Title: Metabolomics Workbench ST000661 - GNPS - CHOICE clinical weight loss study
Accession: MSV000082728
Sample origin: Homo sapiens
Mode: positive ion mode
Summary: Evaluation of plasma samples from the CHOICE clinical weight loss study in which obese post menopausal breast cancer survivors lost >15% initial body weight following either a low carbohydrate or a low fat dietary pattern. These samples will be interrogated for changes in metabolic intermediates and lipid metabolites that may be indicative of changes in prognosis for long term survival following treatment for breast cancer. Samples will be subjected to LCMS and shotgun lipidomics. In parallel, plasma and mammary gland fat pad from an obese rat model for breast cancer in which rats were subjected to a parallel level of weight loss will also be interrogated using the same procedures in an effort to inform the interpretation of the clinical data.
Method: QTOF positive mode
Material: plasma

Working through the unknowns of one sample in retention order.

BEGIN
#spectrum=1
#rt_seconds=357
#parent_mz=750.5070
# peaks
184.0725 | 24.6 = C5H15NO4P+
528.5093 | 22.6
529.5124 | 34.3
547.5292 | 18.4
548.5397 | 13.1 = C36H70NO2+
561.4886 | 12.8 = C36H65O4+
568.5072 | 14.4
609.4545 | 9.2 = C39H61O5+
609.4878 | 100.0 = C40H65O4+
692.4968 | 11.4
692.5253 | 9.4
720.0353 | 9.8
720.5359 | 14.5
748.5651 | 37.5
END
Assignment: Best ion formula, uncertain: C42H73NO8P+. Likely class: Glycerophospholipids. Estimated probability 0.78.

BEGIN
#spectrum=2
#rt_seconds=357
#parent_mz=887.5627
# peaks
184.0754 | 3.2
269.2294 | 3.6
341.3087 | 12.3
605.5627 | 3.8
627.5368 | 100.0 = C41H71O4+
887.5597 | 33.5 = C47H84O13P+ (precursor)
END
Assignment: A weak lead: PI 38:4, C47H83O13P, [M+H]+. Estimated probability 0.60.

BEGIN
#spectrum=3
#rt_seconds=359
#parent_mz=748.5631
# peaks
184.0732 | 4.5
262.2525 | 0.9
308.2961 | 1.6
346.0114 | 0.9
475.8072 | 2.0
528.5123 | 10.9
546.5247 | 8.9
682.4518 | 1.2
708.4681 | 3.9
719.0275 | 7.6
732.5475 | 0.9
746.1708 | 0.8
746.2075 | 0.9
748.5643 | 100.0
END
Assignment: Best ion formula, uncertain: C44H79NO6P+. A better scan would help confirm this.

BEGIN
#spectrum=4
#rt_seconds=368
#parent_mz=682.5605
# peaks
252.2661 | 3.8
264.2696 | 30.6 = C18H34N+
282.2773 | 2.8
502.5016 | 10.3 = C34H64NO+
502.5460 | 1.1
504.5138 | 3.3 = C34H66NO+
520.5135 | 7.0
682.5612 | 100.0 = C40H76NO7+ (precursor)
END
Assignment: Probably HexCer 34:1;O2, C40H77NO8, as [M+H-H2O]+. Estimated probability 0.80.

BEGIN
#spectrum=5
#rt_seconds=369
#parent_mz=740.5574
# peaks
184.0754 | 18.6 = C12H10NO+
313.2833 | 3.6
599.5027 | 100.0 = C39H67O4+
740.5636 | 51.4 = C42H79NO7P+ (precursor)
END
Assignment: Best ion formula, uncertain: C42H79NO7P+. A better scan would help confirm this. Estimated probability 0.89.

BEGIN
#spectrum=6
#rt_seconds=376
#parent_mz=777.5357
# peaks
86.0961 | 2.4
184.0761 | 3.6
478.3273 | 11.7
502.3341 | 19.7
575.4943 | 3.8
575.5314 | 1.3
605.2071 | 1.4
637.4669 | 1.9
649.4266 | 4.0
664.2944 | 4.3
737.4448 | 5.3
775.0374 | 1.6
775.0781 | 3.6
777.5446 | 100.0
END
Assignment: Best ion formula, uncertain: C40H78N2O10P+. A better scan would help confirm this.

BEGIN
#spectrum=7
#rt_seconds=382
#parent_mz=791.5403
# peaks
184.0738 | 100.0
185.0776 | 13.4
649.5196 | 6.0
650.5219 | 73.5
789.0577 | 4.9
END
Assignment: Ion formula C45H77NO8P+; adduct and structure open. Likely class: Glycerophospholipids. What was isolated is the M+1 isotope of that ion. Estimated probability 0.91.

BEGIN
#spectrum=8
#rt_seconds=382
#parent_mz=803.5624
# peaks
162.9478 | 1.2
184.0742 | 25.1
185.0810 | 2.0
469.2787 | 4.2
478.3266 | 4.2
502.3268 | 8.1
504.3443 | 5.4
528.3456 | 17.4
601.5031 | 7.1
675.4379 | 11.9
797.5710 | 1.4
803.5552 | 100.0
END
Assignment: Best ion formula, uncertain: C43H81NO10P+. What was isolated is the M+1 isotope of that ion. Estimated probability 0.51.

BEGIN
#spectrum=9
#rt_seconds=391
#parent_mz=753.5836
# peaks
478.3281 | 1.0
570.5222 | 20.4
694.5126 | 25.4 = C38H74NNaO6P+ (loss of C3H9N)
753.5850 | 100.0 = C41H83N2NaO6P+ (precursor)
END
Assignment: Ion C41H83N2NaO6P+, likely [M+Na]+ of C41H83N2O6P; structure open. Likely class: Sphingolipids. Estimated probability 0.86.

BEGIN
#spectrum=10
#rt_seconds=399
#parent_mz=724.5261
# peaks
203.1815 | 2.6
266.2838 | 3.5 = C18H36N+
269.2261 | 2.6 = C20H29+
279.2709 | 2.2
361.2742 | 56.9 = C23H37O3+
364.2618 | 33.3 = C18H39NO4P+
484.2798 | 3.6
583.5046 | 18.0
706.5174 | 2.2
724.5266 | 100.0 = C41H75NO7P+ (precursor)
END
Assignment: A weak lead: PE O-36:5, C41H74NO7P, [M+H]+. Estimated probability 0.59.

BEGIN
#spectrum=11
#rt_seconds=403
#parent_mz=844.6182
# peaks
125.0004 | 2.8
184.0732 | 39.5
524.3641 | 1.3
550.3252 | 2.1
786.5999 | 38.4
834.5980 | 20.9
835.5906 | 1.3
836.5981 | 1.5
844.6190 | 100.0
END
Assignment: Best ion formula, uncertain: C48H88NNaO7P+. A better scan would help confirm this.

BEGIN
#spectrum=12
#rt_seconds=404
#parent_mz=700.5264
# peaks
266.2870 | 2.3
279.2695 | 2.4
337.2739 | 68.3 = C21H37O3+
364.2614 | 27.1 = C18H39NO4P+
438.2978 | 2.1
460.2832 | 5.1 = C23H43NO6P+
559.5093 | 13.6 = C37H67O3+
682.5219 | 3.1
700.5266 | 100.0 = C39H75NO7P+ (precursor)
END
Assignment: A weak lead: PE O-34:3, C39H74NO7P, [M+H]+. Estimated probability 0.58.

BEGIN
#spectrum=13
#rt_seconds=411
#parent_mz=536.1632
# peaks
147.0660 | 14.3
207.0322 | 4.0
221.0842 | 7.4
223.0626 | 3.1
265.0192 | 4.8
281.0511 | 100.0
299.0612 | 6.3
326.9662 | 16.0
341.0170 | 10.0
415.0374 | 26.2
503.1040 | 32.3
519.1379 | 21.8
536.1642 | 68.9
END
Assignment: Likely siloxane background ion. Estimated probability 0.95.

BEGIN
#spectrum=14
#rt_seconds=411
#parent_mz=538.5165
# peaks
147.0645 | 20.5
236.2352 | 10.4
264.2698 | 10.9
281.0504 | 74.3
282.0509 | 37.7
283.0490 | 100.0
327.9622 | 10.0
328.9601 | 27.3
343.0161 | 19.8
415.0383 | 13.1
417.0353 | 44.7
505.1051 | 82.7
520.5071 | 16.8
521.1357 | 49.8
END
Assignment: Ion formula C34H68NO3+; adduct and structure open. Much of the strong signal is not assigned to this ion.

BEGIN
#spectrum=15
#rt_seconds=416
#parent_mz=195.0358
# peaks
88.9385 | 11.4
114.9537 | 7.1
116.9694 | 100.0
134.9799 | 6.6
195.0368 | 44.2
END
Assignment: Likely inorganic or metal-containing ion. Estimated probability 0.80.
